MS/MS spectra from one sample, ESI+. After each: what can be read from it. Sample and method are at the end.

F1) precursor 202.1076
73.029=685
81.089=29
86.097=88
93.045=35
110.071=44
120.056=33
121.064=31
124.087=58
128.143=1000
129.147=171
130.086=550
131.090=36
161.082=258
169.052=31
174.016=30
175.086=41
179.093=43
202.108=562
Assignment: The ion is C9H16NO4+. It comes off at 7.2 min.

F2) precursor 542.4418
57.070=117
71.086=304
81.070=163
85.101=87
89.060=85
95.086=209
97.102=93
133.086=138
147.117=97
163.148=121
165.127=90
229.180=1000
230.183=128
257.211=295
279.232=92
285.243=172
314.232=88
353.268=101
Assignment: C31H60NO6+; most likely C31H56O6 as [M+NH4]+. No structure assigned. Class: Glycerolipids. It comes off at 7.3 min.
Peak assignments: 57.070 C4H9+ | 71.086 C5H11+ | 81.070 C6H9+ | 85.101 C6H13+ | 95.086 C7H11+ | 97.102 C7H13+ | 147.117 C11H15+ | 163.148 C12H19+ | 165.127 C11H17O+ | 229.180 C13H25O3+ | 257.211 C15H29O3+ | 279.232 C18H31O2+ | 285.243 C17H33O3+ | 314.232 C17H32NO4+ | 353.268 C21H37O4+

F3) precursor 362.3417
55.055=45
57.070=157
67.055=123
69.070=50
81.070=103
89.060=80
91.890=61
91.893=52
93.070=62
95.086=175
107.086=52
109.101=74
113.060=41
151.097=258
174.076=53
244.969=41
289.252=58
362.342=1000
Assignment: The ion is C24H44NO+. A better scan would help confirm this. It comes off at 7.3 min.
Peak assignments: 55.055 C4H7+ | 57.070 C4H9+ | 67.055 C5H7+ | 69.070 C5H9+ | 81.070 C6H9+ | 93.070 C7H9+ | 95.086 C7H11+ | 107.086 C8H11+ | 109.101 C8H13+ | 289.252 C20H33O+ | 362.342 C24H44NO+ (precursor)

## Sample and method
Sample origin: Homo sapiens
Acquired on: Q Exactive
Material: human milk
Keywords: Human milk, Breastmilk
MassIVE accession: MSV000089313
